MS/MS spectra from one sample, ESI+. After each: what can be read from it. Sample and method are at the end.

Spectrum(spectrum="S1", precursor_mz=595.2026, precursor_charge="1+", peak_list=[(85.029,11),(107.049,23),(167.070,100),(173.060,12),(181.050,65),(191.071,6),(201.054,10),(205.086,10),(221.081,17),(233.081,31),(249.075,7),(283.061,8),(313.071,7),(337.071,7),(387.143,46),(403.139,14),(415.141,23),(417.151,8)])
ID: Tentatively COc1cc(C2OCC3(O)C(c4cc(OC)c(OC5OC(CO)C(O)C(O)C5O)c(OC)c4)OCC23O)cc(OC)c1O or a related isomer (C28H36O15, [M+H-H2O]+). RT = 3.1 min.
Peaks: 403.139: C21H23O8+ (loss of C7H12O6); 313.071: C17H13O6+; 283.061: C16H11O5+; 233.081: C13H13O4+; 221.081: C12H13O4+; 205.086: C12H13O3+; 201.054: C12H9O3+; 191.071: C11H11O3+; 181.050: C9H9O4+; 173.060: C11H9O2+; 167.070: C9H11O3+; 107.049: C7H7O+; 85.029: C4H5O2+

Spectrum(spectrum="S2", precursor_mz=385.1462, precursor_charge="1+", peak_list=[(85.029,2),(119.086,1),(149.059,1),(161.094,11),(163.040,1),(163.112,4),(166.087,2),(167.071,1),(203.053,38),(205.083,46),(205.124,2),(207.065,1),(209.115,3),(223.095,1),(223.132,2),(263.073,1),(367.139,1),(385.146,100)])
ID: [M+Na]+ of C16H26O9; probably CC1=C(COC2OC(CO)C(O)C(O)C2O)C(C(CO)C(=O)O)CC1 or a near isomer. RT = 2.9 min.
Peaks: 385.146: C16H26NaO9+ precursor; 223.132: C13H19O3+ (loss of C3H7NaO6); 209.115: C10H18NaO3+ (loss of C6H8O6); 205.083: C10H14NaO3+ (loss of C6H12O6); 203.053: C6H12NaO6+ (loss of C10H14O3); 163.112: C11H15O+; 161.094: C9H14NaO+; 85.029: C4H5O2+
Chance of each structure for C16H26O9 [M+Na]+: CC1=C(COC2OC(CO)C(O)C(O)C2O)C(C(CO)C(=O)O)CC1 (0.77); CC(O)(COC1OC(CO)C(O)C(O)C1O)C1=C(C(=O)O)CCCC1 (0.04); none of these (0.19)

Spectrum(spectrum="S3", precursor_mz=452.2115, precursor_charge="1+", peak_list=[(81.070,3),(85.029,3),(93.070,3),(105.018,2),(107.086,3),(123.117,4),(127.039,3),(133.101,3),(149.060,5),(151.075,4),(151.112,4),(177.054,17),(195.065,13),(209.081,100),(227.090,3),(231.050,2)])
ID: Tentatively 7-O-Ethylmorroniside, CCOC1CC2C(C(=O)OC)=COC(OC3OC(CO)C(O)C(O)C3O)C2C(C)O1 or a related isomer (C19H30O11, [M+NH4]+). RT = 2.9 min.
Peaks: 209.081: C11H13O4+; 195.065: C10H11O4+; 177.054: C10H9O3+; 149.060: C9H9O2+
Chance of each structure for C19H30O11 [M+NH4]+: 7-O-Ethylmorroniside, CCOC1CC2C(C(=O)OC)=COC(OC3OC(CO)C(O)C(O)C3O)C2C(C)O1 (0.36); Secologanin dimethyl acetal, C=CC1C(OC2OC(CO)C(O)C(O)C2O)OC=C(C(=O)OC)C1CC(OC)OC (0.04); CCOC1CC(C)(O)C2C(OC3OC(CO)C(O)C(O)C3O)OC=C(C(=O)OC)C12 (in silico) (0.04); CCOC1(C)CC(O)C2C(C(=O)OC)=COC(OC3OC(CO)C(O)C(O)C3O)C21 (in silico) (0.03); none of these (0.53)

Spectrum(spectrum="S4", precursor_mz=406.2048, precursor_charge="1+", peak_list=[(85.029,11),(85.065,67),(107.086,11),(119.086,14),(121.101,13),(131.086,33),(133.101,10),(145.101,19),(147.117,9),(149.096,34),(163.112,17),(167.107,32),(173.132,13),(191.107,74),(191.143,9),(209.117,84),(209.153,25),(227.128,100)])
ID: Fragments with one fitting formula: 173.132 C13H17+, 163.112 C11H15O+, 149.096 C10H13O+, 147.117 C11H15+, 145.101 C11H13+, 133.101 C10H13+, 131.086 C10H11+, 121.101 C9H13+, 119.086 C9H11+, 107.086 C8H11+, 85.065 C5H9O+, 85.029 C4H5O2+. Candidate ion formulas, none certain: C22H32NO4S+ 0.42. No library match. RT = 3.0 min

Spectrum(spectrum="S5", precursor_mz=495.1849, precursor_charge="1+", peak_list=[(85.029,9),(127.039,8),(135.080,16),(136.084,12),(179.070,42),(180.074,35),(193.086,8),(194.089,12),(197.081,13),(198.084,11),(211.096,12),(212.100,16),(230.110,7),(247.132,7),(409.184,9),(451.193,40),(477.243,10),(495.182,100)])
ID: Fragments with one fitting formula: 135.080 C9H11O+, 127.039 C6H7O3+, 85.029 C4H5O2+. No confident formula. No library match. RT = 3.3 min

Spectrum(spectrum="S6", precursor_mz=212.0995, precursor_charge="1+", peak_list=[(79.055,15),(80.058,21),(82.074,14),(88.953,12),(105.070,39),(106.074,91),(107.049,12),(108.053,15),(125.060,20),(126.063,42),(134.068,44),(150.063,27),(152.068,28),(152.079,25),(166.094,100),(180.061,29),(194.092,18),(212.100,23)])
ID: The ion is C11H15O4+. The selected precursor is its M+1 isotope peak. RT = 3.3 min

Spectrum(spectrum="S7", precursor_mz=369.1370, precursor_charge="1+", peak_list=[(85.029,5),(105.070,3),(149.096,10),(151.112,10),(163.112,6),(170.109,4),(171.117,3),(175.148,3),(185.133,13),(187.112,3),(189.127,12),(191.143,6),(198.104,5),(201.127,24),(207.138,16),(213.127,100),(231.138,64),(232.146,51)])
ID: Fragments with one fitting formula: 163.112 C11H15O+, 151.112 C10H15O+, 149.096 C10H13O+, 85.029 C4H5O2+. Candidate ion formulas, none certain: C18H25O6S+ 0.31. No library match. RT = 3.1 min

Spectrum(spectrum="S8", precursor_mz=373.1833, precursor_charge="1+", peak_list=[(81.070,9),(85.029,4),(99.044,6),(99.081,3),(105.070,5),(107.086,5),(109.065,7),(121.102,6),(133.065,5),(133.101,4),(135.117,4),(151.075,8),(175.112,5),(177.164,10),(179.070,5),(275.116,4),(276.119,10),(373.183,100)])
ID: Fragments with one fitting formula: 135.117 C10H15+, 121.102 C9H13+, 109.065 C7H9O+, 107.086 C8H11+, 105.070 C8H9+, 99.081 C6H11O+, 99.044 C5H7O2+, 85.029 C4H5O2+, 81.070 C6H9+. Candidate ion formulas, none certain: C16H30NaO8+ 0.21; C22H29O3S+ 0.19. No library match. RT = 3.2 min

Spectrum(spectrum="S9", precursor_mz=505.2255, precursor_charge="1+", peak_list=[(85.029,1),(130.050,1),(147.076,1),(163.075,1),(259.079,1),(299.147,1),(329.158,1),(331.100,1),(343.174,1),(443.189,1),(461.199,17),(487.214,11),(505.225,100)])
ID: Best ion formula, uncertain: C21H38NaO12+. RT = 3.0 min.
Peaks: 505.225: C21H38NaO12+ precursor; 487.214: C21H36NaO11+ (loss of H2O); 461.199: C19H34NaO11+ (loss of C2H4O); 443.189: C19H32NaO10+ (loss of C2H6O2); 343.174: C15H28NaO7+ (loss of C6H10O5); 331.100: C12H20NaO9+ (loss of C9H18O3); 329.158: C14H26NaO7+ (loss of C7H12O5); 299.147: C13H24NaO6+; 259.079: C9H16NaO7+; 163.075: C10H11O2+

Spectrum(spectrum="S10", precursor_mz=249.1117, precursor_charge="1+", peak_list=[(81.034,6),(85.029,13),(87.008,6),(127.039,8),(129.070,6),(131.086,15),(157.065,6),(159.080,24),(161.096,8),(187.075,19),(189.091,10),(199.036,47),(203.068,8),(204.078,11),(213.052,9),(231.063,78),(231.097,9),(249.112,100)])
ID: Best ion formula, uncertain: C14H17O4+. A better scan would help confirm this. RT = 3.2 min

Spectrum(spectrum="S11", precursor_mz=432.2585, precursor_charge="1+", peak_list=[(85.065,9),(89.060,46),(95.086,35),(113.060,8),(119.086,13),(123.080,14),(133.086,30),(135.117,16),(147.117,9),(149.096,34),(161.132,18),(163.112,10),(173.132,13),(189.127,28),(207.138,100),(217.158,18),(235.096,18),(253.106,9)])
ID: C21H38NO8+; most likely C21H34O8 as [M+NH4]+. No structure assigned. RT = 3.0 min.
Peaks: 235.096: C13H15O4+ (loss of C8H23NO4); 217.158: C15H21O+; 207.138: C13H19O2+; 189.127: C13H17O+; 173.132: C13H17+; 163.112: C11H15O+; 161.132: C12H17+; 149.096: C10H13O+; 147.117: C11H15+; 135.117: C10H15+; 133.086: C6H13O3+; 123.080: C8H11O+; 119.086: C9H11+; 113.060: C6H9O2+; 95.086: C7H11+; 89.060: C4H9O2+; 85.065: C5H9O+

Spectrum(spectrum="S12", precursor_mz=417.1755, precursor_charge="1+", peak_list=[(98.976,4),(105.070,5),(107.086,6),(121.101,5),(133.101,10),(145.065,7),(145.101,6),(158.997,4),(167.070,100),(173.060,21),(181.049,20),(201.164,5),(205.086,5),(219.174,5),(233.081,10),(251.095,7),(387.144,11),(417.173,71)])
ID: Fragments with one fitting formula: 145.101 C11H13+, 133.101 C10H13+, 107.086 C8H11+. No confident formula. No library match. RT = 3.2 min

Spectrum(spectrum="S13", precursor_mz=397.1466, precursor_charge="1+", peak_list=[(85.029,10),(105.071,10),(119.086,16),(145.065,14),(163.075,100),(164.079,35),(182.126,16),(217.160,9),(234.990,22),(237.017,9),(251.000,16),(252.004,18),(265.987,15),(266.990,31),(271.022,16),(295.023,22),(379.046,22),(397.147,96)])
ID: Fragments with one fitting formula: 119.086 C9H11+, 85.029 C4H5O2+. No confident formula. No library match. RT = 2.9 min

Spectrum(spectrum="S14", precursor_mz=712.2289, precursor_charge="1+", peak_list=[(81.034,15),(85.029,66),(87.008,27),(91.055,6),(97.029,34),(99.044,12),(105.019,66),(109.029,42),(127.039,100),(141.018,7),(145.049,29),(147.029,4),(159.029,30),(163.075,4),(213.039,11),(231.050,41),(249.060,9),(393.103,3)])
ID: C28H42NO20+; most likely C28H38O20 as [M+NH4]+. No structure assigned. RT = 3.1 min.
Peaks: 249.060: C9H13O8+; 231.050: C9H11O7+; 213.039: C9H9O6+; 163.075: C10H11O2+; 159.029: C6H7O5+; 147.029: C5H7O5+; 145.049: C6H9O4+; 141.018: C6H5O4+; 127.039: C6H7O3+; 109.029: C6H5O2+; 105.019: C3H5O4+; 99.044: C5H7O2+; 97.029: C5H5O2+; 91.055: C7H7+; 87.008: C3H3O3+; 85.029: C4H5O2+; 81.034: C5H5O+

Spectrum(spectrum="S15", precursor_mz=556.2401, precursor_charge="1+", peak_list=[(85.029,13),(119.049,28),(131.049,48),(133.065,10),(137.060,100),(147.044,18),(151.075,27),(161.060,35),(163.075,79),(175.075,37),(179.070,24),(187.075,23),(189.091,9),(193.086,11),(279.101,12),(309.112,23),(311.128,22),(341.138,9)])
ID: Tentatively COc1cc(C(OC2OC(CO)C(O)C(O)C2O)C(CO)Oc2ccc(C=CCO)cc2OC)ccc1O or a related isomer (C26H34O12, [M+NH4]+). RT = 3.1 min.
Peaks: 279.101: C18H15O3+; 193.086: C11H13O3+; 189.091: C12H13O2+; 187.075: C12H11O2+; 179.070: C10H11O3+; 175.075: C11H11O2+; 163.075: C10H11O2+; 161.060: C10H9O2+; 151.075: C9H11O2+; 147.044: C9H7O2+; 137.060: C8H9O2+; 133.065: C9H9O+; 131.049: C9H7O+; 119.049: C8H7O+; 85.029: C4H5O2+
Chance of each structure for C26H34O12 [M+NH4]+: Citrusin A, COc1cc(C=CCO)ccc1OC(CO)C(O)c1ccc(OC2OC(CO)C(O)C(O)C2O)c(OC)c1 (0.30); COc1ccc(C(OC2OC(CO)C(O)C(O)C2O)C(CO)Oc2ccc(C=CCO)cc2OC)cc1O (0.13); COc1cc(C(OC2OC(CO)C(O)C(O)C2O)C(CO)Oc2ccc(C=CCO)cc2OC)ccc1O (0.11); COc1cc(C(O)C(CO)Oc2ccc(C=CCOC3OC(CO)C(O)C(O)C3O)cc2OC)ccc1O (0.07); COc1cc(C(O)C(COC2OC(CO)C(O)C(O)C2O)Oc2ccc(C=CCO)cc2OC)ccc1O (0.07); none of these (0.32)

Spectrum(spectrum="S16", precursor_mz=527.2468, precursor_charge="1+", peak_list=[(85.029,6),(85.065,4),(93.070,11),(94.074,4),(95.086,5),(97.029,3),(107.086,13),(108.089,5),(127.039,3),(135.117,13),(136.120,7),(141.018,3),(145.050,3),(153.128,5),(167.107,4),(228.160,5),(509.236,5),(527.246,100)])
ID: Best ion formula, uncertain: C21H44KO12+. This ion alone may not settle the call. RT = 3.1 min.
Peaks: 527.246: C21H44KO12+ precursor; 509.236: C21H42KO11+ (loss of H2O); 167.107: C10H15O2+; 153.128: C10H17O+; 145.050: C6H9O4+; 141.018: C6H5O4+; 135.117: C10H15+; 127.039: C6H7O3+; 107.086: C8H11+; 97.029: C5H5O2+; 95.086: C7H11+; 93.070: C7H9+; 85.065: C5H9O+; 85.029: C4H5O2+

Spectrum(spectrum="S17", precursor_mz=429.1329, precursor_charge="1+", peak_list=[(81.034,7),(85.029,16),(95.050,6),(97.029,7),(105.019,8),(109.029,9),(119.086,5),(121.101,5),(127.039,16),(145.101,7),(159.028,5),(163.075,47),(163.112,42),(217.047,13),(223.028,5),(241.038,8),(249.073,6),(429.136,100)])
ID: Fragments with one fitting formula: 163.112 C11H15O+, 145.101 C11H13+, 127.039 C6H7O3+, 121.101 C9H13+, 119.086 C9H11+, 109.029 C6H5O2+, 105.019 C3H5O4+, 97.029 C5H5O2+, 95.050 C6H7O+, 85.029 C4H5O2+, 81.034 C5H5O+. Candidate ion formulas, none certain: C18H25N2O8S+ 0.16. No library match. RT = 3.2 min

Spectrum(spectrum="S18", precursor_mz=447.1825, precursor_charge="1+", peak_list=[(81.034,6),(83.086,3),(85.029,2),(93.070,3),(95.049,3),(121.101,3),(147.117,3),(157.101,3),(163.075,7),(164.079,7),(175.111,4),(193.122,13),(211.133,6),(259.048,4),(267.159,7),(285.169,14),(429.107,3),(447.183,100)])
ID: C18H32NaO11+; most likely C18H32O11 as [M+Na]+. No structure assigned. Class: Fatty Acyls. This ion alone may not settle the call. RT = 3.2 min.
Peaks: 447.183: C18H32NaO11+ precursor; 285.169: C15H25O5+ (loss of C3H7NaO6); 267.159: C15H23O4+ (loss of C3H9NaO7); 211.133: C12H19O3+; 193.122: C12H17O2+; 175.111: C12H15O+; 163.075: C10H11O2+; 157.101: C12H13+; 147.117: C11H15+; 121.101: C9H13+; 95.049: C6H7O+; 93.070: C7H9+; 85.029: C4H5O2+; 83.086: C6H11+; 81.034: C5H5O+

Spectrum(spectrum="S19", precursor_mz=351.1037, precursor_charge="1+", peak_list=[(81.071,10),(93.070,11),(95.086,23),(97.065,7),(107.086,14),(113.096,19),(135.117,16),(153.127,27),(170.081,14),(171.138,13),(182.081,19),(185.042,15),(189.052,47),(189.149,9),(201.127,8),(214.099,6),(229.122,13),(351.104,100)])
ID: Losses from the precursor: C6H10O5 to 189.052. Fragments with one fitting formula: 153.127 C10H17O+, 135.117 C10H15+, 113.096 C7H13O+, 107.086 C8H11+, 97.065 C6H9O+, 95.086 C7H11+, 93.070 C7H9+, 81.071 C6H9+. Candidate ion formulas, none certain: C13H23N2O5S2+ 0.10. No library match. RT = 3.0 min

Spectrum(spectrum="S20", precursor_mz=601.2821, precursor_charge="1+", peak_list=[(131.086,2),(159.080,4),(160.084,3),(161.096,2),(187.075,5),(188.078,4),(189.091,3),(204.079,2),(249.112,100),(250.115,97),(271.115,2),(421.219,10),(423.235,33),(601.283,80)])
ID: Best ion formula, uncertain: C27H46NaO13+. RT = 3.2 min.
Peaks: 601.283: C27H46NaO13+ precursor; 423.235: C21H36NaO7+ (loss of C6H10O6); 421.219: C21H34NaO7+ (loss of C6H12O6); 249.112: C14H17O4+; 187.075: C12H11O2+; 159.080: C11H11O+

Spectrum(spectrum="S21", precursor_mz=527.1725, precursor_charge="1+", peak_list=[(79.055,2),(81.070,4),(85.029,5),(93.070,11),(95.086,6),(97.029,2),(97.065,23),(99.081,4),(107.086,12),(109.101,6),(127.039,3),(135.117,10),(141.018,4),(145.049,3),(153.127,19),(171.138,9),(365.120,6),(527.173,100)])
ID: Best ion formula, uncertain: C22H32NaO13+. RT = 3.0 min.
Peaks: 527.173: C22H32NaO13+ precursor; 365.120: C16H22NaO8+ (loss of C6H10O5); 171.138: C10H19O2+; 153.127: C10H17O+; 145.049: C6H9O4+; 141.018: C6H5O4+; 135.117: C10H15+; 127.039: C6H7O3+; 109.101: C8H13+; 107.086: C8H11+; 99.081: C6H11O+; 97.065: C6H9O+; 97.029: C5H5O2+; 95.086: C7H11+; 93.070: C7H9+; 85.029: C4H5O2+; 81.070: C6H9+; 79.055: C6H7+

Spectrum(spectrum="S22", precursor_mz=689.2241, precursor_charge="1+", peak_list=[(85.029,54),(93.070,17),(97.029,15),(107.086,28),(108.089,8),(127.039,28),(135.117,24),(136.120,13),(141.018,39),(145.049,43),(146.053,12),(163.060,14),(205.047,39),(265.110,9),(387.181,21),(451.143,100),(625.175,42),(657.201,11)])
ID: Fragments with one fitting formula: 141.018 C6H5O4+, 135.117 C10H15+, 127.039 C6H7O3+, 107.086 C8H11+, 97.029 C5H5O2+, 93.070 C7H9+, 85.029 C4H5O2+. No confident formula. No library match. RT = 3.2 min

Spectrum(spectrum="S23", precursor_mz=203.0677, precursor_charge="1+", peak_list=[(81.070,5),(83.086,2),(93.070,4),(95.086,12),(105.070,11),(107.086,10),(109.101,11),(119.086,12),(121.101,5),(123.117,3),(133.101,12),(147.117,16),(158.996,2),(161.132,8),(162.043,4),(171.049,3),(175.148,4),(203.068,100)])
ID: The ion is C10H12NaO3+. RT = 3.2 min

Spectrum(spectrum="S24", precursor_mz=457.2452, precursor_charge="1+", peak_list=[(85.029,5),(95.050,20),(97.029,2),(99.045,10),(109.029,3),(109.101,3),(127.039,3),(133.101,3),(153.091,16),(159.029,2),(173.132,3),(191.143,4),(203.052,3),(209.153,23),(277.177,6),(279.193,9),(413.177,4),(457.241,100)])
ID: Fragments with one fitting formula: 173.132 C13H17+, 133.101 C10H13+, 127.039 C6H7O3+, 109.101 C8H13+, 109.029 C6H5O2+, 99.045 C5H7O2+, 97.029 C5H5O2+, 95.050 C6H7O+, 85.029 C4H5O2+. No confident formula. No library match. RT = 3.2 min

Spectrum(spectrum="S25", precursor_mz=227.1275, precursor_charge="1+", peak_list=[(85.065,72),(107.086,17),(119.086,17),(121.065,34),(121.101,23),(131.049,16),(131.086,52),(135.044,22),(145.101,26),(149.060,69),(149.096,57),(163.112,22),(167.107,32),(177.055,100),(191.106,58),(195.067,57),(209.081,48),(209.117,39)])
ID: C12H19O4+; most likely C12H18O4 as [M+H]+. No structure assigned. RT = 3.0 min.
Peaks: 209.117: C12H17O3+ (loss of H2O); 191.106: C12H15O2+ (loss of 2 H2O); 167.107: C10H15O2+ (loss of C2H4O2); 163.112: C11H15O+ (loss of CH2O2 + H2O); 149.096: C10H13O+ (loss of C2H6O3); 149.060: C9H9O2+ (loss of C3H10O2); 145.101: C11H13+ (loss of CH6O4); 131.086: C10H11+ (loss of C2H8O4); 131.049: C9H7O+ (loss of C3H12O3); 121.101: C9H13+ (loss of C3H6O4); 121.065: C8H9O+ (loss of C4H10O3); 119.086: C9H11+ (loss of C3H8O4); 107.086: C8H11+ (loss of C4H8O4); 85.065: C5H9O+ (loss of C7H10O3)

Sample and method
Species: Stachytarpheta cayennensis
Mass spectrometer: Q Exactive
Sample: material: plant; method: C18 reverse phase, positive mode, Q Exactive; extract: methanol-water (4:1); latitude and longitude as deposited: 21.62 N, 158.02 W
Title: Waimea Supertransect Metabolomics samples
